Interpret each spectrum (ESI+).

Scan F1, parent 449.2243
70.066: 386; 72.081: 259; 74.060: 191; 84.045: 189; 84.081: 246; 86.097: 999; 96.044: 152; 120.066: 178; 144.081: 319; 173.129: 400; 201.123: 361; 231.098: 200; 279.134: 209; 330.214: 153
Tentative composition C18H33N4O9+. Estimated probability 0.59. Observed at 0.9 min.
Peak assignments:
m/z 231.098 C9H15N2O5+
m/z 201.123 C9H17N2O3+
m/z 173.129 C8H17N2O2+
m/z 144.081 C10H10N+
m/z 96.044 C5H6NO+
m/z 86.097 C5H12N+
m/z 84.081 C5H10N+
m/z 84.045 C4H6NO+
m/z 74.060 C3H8NO+
m/z 72.081 C4H10N+
m/z 70.066 C4H8N+

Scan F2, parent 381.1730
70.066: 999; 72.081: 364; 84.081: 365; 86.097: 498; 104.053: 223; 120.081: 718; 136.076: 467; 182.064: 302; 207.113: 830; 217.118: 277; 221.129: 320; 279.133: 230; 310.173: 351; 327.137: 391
Low-mass fragments fit 86.097 C5H12N+, 84.081 C5H10N+, 72.081 C4H10N+, 70.066 C4H8N+. Commonly read as 86.097 (leucine or isoleucine immonium), 84.081 (lysine or pipecolate immonium), 70.066 (proline immonium), though other structures fit. Formula: undetermined. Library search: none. Observed at 0.9 min.

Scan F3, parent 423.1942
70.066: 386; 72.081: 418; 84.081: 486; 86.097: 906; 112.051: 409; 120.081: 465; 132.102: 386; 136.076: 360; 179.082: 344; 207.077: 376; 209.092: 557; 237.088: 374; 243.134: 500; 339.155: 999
Likely formula C17H30N2O10 ([M+H]+, ion C17H31N2O10+). Estimated probability 0.86. Observed at 0.9 min.
Ranked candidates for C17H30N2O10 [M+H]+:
CC(C)CC(NC(=O)C(CCC(=O)O)NCC(=O)C(O)C(O)C(O)CO)C(=O)O (in silico), p=6%
N-Fructosyl isoleucylglutamate, CCC(C)C(NCC1(O)OCC(O)C(O)C1O)C(=O)NC(CCC(=O)O)C(=O)O, p=5%
none of these, p=89%
Peak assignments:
m/z 339.155 C16H23N2O6+ loss of CH8O4
m/z 243.134 C11H19N2O4+
m/z 209.092 C10H13N2O3+
m/z 207.077 C10H11N2O3+
m/z 179.082 C9H11N2O2+
m/z 136.076 C8H10NO+
m/z 132.102 C6H14NO2+
m/z 86.097 C5H12N+
m/z 84.081 C5H10N+
m/z 72.081 C4H10N+
m/z 70.066 C4H8N+

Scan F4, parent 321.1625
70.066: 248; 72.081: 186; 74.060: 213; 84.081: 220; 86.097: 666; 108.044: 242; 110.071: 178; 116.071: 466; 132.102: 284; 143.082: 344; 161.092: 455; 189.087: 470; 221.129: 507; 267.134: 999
Low-mass fragments fit 143.082 C6H11N2O2+, 116.071 C5H10NO2+, 86.097 C5H12N+, 84.081 C5H10N+, 74.060 C3H8NO+, 72.081 C4H10N+, 70.066 C4H8N+. Commonly read as 86.097 (leucine or isoleucine immonium), 84.081 (lysine or pipecolate immonium), 70.066 (proline immonium), though other structures fit. Formula: undetermined. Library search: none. Observed at 0.9 min.

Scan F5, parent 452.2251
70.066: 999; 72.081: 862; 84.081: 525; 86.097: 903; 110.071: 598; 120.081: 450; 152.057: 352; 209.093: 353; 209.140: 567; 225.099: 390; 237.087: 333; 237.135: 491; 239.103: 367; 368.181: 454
Low-mass fragments fit 86.097 C5H12N+, 84.081 C5H10N+, 72.081 C4H10N+, 70.066 C4H8N+. Commonly read as 86.097 (leucine or isoleucine immonium), 84.081 (lysine or pipecolate immonium), 70.066 (proline immonium), though other structures fit. Formula: undetermined. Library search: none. Observed at 0.9 min.

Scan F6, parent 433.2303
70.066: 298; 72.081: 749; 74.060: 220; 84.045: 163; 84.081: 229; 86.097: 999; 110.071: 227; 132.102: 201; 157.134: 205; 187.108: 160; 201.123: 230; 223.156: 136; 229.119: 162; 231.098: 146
Likely formula C18H32N4O8 ([M+H]+, ion C18H33N4O8+). Estimated probability 0.76. Observed at 0.9 min.
Peak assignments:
m/z 231.098 C9H15N2O5+
m/z 229.119 C10H17N2O4+
m/z 223.156 C11H19N4O+
m/z 201.123 C9H17N2O3+
m/z 187.108 C8H15N2O3+
m/z 157.134 C8H17N2O+
m/z 132.102 C6H14NO2+
m/z 110.071 C5H8N3+
m/z 86.097 C5H12N+
m/z 84.081 C5H10N+
m/z 84.045 C4H6NO+
m/z 74.060 C3H8NO+
m/z 72.081 C4H10N+
m/z 70.066 C4H8N+

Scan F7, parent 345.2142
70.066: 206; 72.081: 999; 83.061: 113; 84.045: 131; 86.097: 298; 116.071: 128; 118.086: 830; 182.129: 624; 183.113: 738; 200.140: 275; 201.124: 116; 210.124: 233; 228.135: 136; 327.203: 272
Tentatively Gln-Val-Val, CC(C)C(NC(=O)C(NC(=O)C(N)CCC(N)=O)C(C)C)C(=O)O or a related isomer (C15H28N4O5, [M+H]+). Estimated probability 0.51. Observed at 0.9 min.
Ranked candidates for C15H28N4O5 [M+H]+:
Gln-Val-Val, CC(C)C(NC(=O)C(NC(=O)C(N)CCC(N)=O)C(C)C)C(=O)O, p=39%
none of these, p=61%
Peak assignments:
m/z 327.203 C15H27N4O4+ loss of H2O
m/z 228.135 C10H18N3O3+
m/z 210.124 C10H16N3O2+
m/z 201.124 C9H17N2O3+
m/z 200.140 C9H18N3O2+
m/z 183.113 C9H15N2O2+
m/z 182.129 C9H16N3O+
m/z 118.086 C5H12NO2+
m/z 116.071 C5H10NO2+
m/z 86.097 C5H12N+
m/z 84.045 C4H6NO+
m/z 83.061 C4H7N2+
m/z 72.081 C4H10N+
m/z 70.066 C4H8N+

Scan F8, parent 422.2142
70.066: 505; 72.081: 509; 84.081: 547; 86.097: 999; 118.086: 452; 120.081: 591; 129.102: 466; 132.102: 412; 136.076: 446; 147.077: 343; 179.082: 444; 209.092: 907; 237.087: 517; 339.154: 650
Tentative composition C17H32N3O9+. Another ion of the same compound would help confirm this. Estimated probability 0.71. Observed at 0.9 min.
Peak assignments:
m/z 339.154 C16H23N2O6+ loss of CH9NO3
m/z 209.092 C10H13N2O3+
m/z 179.082 C9H11N2O2+
m/z 147.077 C5H11N2O3+
m/z 136.076 C8H10NO+
m/z 132.102 C6H14NO2+
m/z 129.102 C6H13N2O+
m/z 118.086 C5H12NO2+
m/z 86.097 C5H12N+
m/z 84.081 C5H10N+
m/z 72.081 C4H10N+
m/z 70.066 C4H8N+

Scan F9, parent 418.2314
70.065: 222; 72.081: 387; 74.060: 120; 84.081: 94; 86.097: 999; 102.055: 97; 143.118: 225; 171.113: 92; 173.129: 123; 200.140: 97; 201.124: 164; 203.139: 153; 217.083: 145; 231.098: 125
Low-mass fragments fit 102.055 C4H8NO2+, 86.097 C5H12N+, 84.081 C5H10N+, 74.060 C3H8NO+, 72.081 C4H10N+, 70.065 C4H8N+. Commonly read as 86.097 (leucine or isoleucine immonium), 70.065 (proline immonium), though other structures fit. Formula: undetermined. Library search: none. Observed at 0.9 min.

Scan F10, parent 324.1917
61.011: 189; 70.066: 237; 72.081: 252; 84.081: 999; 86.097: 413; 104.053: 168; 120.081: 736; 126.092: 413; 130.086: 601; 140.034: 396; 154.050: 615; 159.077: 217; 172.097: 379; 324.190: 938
Tentative composition C14H27N3NaO4+. A better scan would help confirm this. Estimated probability 0.60. Observed at 0.9 min.
Peak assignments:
m/z 324.190 C14H27N3NaO4+ (precursor)
m/z 172.097 C8H14NO3+
m/z 159.077 C6H11N2O3+
m/z 154.050 C7H8NO3+
m/z 140.034 C6H6NO3+
m/z 130.086 C6H12NO2+
m/z 126.092 C7H12NO+
m/z 86.097 C5H12N+
m/z 84.081 C5H10N+
m/z 72.081 C4H10N+
m/z 70.066 C4H8N+

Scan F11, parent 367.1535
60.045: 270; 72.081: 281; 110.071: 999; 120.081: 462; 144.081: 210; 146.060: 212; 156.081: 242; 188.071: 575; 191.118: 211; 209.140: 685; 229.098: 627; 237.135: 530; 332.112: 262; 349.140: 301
Low-mass fragments fit 156.081 C11H10N+, 144.081 C10H10N+, 72.081 C4H10N+, 60.045 C2H6NO+. Formula: undetermined. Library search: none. Observed at 1.0 min.

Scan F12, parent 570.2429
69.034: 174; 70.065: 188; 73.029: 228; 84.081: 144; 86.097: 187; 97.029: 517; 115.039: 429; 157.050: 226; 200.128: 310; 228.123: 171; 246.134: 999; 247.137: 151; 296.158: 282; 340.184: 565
Tentative composition C23H40NO15+. A better scan would help confirm this. Estimated probability 0.61. Observed at 1.0 min.
Peak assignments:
m/z 246.134 C11H20NO5+
m/z 228.123 C11H18NO4+
m/z 200.128 C10H18NO3+
m/z 157.050 C7H9O4+
m/z 115.039 C5H7O3+
m/z 97.029 C5H5O2+
m/z 86.097 C5H12N+
m/z 84.081 C5H10N+
m/z 73.029 C3H5O2+
m/z 70.065 C4H8N+
m/z 69.034 C4H5O+

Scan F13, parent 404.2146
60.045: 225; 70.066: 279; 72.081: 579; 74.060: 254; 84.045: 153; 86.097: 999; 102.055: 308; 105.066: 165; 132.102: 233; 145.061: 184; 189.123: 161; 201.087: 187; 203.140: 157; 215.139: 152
Ranked ion formulas (unconfirmed): C16H30N5O7+ (score 0.54, explains 100%). The first would be C16H29N5O7 as [M+H]+. Assuming C16H30N5O7+: fragment formulas: 215.139 C10H19N2O3+, 203.140 C9H19N2O3+, 201.087 C8H13N2O4+, 189.123 C8H17N2O3+, 145.061 C5H9N2O3+, 132.102 C6H14NO2+, 105.066 C3H9N2O2+, 102.055 C4H8NO2+, 86.097 C5H12N+, 84.045 C4H6NO+, 74.060 C3H8NO+, 72.081 C4H10N+, 70.066 C4H8N+, 60.045 C2H6NO+. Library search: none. Observed at 1.0 min.

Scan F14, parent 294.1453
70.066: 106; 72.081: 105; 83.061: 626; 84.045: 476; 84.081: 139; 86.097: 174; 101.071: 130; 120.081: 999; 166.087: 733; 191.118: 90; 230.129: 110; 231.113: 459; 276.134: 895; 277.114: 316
Tentatively Gln-Phe, NC(=O)CCC(N)C(=O)NC(Cc1ccccc1)C(=O)O or a related isomer (C14H19N3O4, [M+H]+). Estimated probability 0.68. Observed at 1.0 min.
Ranked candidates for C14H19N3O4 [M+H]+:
Gln-Phe, NC(=O)CCC(N)C(=O)NC(Cc1ccccc1)C(=O)O, p=68%
none of these, p=32%
Peak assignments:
m/z 276.134 C14H18N3O3+ loss of H2O
m/z 231.113 C13H15N2O2+ loss of CH5NO2
m/z 230.129 C13H16N3O+ loss of CH2O2 + H2O
m/z 191.118 C11H15N2O+
m/z 166.087 C9H12NO2+
m/z 101.071 C4H9N2O+
m/z 86.097 C5H12N+
m/z 84.081 C5H10N+
m/z 84.045 C4H6NO+
m/z 83.061 C4H7N2+
m/z 72.081 C4H10N+
m/z 70.066 C4H8N+

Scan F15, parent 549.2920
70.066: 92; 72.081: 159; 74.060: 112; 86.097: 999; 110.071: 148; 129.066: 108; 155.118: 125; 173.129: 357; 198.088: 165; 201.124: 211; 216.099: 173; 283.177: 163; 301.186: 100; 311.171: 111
Low-mass fragments fit 129.066 C5H9N2O2+, 86.097 C5H12N+, 74.060 C3H8NO+, 72.081 C4H10N+, 70.066 C4H8N+. Commonly read as 86.097 (leucine or isoleucine immonium), though other structures fit. Formula: undetermined. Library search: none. Observed at 1.0 min.

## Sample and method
Organism or sample type: Mus musculus
MS platform: Q Exactive
Material: feces
Method: C18 UHPLC, Q Exactive, positive mode
Strain: C57BL/6N
Study: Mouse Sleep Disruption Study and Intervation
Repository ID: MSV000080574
